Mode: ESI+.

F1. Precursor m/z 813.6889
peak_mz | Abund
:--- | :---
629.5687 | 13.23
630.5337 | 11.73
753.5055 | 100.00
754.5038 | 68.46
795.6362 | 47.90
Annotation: Composition C47H94N2O6P+; not identified further. This scan alone may not settle the call. Some main peaks are unassigned, so the spectrum may be mixed. Retention 23.4 min.

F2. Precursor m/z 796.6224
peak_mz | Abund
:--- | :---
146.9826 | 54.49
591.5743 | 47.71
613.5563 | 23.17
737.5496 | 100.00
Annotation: Ion formula probably C44H88NNaO7P+. Class: Glycerophospholipids. Estimated probability 0.80. Retention 23.2 min.
Peak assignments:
- m/z 146.9826 C2H5NaO4P+
- m/z 591.5743 C39H75O3+
- m/z 613.5563 C39H74NaO3+
- m/z 737.5496 C41H79NaO7P+ (C3H9N lost)

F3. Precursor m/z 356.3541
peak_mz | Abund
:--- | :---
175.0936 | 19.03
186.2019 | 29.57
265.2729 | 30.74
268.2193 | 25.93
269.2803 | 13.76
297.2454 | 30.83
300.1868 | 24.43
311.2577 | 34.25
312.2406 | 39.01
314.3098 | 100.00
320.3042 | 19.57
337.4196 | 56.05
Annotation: Composition C22H46NO2+; not identified further. Some main peaks are unassigned, so the spectrum may be mixed. Retention 23.6 min.

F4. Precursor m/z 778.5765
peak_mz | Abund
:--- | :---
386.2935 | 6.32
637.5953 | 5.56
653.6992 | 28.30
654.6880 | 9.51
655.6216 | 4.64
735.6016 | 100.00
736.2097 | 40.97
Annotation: Ion formula probably C43H82NNaO7P+. This scan alone may not settle the call. Retention 23.4 min.

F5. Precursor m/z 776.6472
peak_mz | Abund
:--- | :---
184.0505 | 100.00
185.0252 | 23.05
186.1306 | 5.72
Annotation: Ion formula probably C44H89NO7P+. What was isolated is the M+2 isotope of that ion. Estimated probability 0.57. Retention 23.2 min.

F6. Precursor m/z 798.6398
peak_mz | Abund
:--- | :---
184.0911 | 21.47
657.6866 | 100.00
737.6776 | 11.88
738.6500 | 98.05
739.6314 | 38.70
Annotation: Ion formula probably C46H89NO7P+. This scan alone may not settle the call. Retention 23.2 min.

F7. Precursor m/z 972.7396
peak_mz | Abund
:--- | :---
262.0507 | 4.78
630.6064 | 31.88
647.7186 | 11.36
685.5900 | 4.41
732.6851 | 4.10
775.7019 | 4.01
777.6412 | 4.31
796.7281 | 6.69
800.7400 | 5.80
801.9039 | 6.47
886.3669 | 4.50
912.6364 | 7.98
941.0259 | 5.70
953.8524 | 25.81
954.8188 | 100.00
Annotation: Ion formula probably C54H102NO13+. This scan alone may not settle the call. Retention 23.2 min.

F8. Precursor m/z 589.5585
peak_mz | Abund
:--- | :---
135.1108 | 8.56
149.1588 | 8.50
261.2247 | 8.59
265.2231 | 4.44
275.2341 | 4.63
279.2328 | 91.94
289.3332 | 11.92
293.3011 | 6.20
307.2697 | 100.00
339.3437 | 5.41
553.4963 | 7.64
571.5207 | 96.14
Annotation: Composition C39H73O3+; not identified further. This scan alone may not settle the call. Some main peaks are unassigned, so the spectrum may be mixed. Retention 23.2 min.

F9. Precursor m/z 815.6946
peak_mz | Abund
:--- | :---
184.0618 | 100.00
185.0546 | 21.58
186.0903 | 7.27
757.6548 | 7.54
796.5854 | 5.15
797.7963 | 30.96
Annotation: Ion formula probably C47H94N2O6P+. What was isolated is the M+2 isotope of that ion. Retention 23.5 min.

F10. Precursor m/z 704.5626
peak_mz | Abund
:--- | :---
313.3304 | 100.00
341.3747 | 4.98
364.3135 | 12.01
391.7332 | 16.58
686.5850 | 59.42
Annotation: Ion formula probably C39H79NO7P+. This scan alone may not settle the call. Some main peaks are unassigned, so the spectrum may be mixed. Retention 23.1 min.

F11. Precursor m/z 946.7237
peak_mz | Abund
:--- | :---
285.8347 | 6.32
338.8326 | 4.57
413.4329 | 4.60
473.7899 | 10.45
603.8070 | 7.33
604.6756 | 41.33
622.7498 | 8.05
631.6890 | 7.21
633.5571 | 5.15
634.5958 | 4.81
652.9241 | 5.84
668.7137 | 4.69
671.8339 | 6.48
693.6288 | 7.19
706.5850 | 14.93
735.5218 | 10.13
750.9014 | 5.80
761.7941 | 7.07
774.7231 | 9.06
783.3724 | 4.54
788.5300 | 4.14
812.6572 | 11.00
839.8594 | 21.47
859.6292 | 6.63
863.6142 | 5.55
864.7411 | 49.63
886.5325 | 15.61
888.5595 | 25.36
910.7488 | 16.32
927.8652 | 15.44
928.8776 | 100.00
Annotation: Ion formula probably C52H100NO13+. This scan alone may not settle the call. Retention 23.3 min.

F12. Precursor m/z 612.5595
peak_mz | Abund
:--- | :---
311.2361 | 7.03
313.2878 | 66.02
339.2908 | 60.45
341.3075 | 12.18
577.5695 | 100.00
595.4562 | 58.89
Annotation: Ion formula probably C37H74NO5+. Some main peaks are unassigned, so the spectrum may be mixed. Retention 23.6 min.

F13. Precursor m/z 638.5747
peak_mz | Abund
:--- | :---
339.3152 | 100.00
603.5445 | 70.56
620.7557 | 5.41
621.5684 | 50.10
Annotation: Ion formula probably C39H76NO5+. This scan alone may not settle the call. Retention 23.5 min.

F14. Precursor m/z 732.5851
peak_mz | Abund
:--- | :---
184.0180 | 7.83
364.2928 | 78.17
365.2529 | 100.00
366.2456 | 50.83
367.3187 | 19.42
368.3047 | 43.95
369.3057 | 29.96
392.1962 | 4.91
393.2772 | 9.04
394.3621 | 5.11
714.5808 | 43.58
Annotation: Ion formula probably C41H81NO7P+. What was isolated is the M+2 isotope of that ion. Retention 23.1 min.

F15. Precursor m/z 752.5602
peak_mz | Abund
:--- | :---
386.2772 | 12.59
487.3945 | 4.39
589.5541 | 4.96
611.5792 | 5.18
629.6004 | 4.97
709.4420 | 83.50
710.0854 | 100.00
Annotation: Ion formula probably C41H80NNaO7P+. This scan alone may not settle the call. Some main peaks are unassigned, so the spectrum may be mixed. Retention 23.1 min.

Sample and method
Organism: Homo sapiens
MS platform: LTQ Orbitrap Velos
Preparation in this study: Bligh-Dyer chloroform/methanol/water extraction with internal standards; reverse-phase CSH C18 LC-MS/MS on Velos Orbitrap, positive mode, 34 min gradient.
Sample metadata: time: 48 h; strain: HEK293T; material: cells; treatment: viral protein NSP5 plasmid
Project: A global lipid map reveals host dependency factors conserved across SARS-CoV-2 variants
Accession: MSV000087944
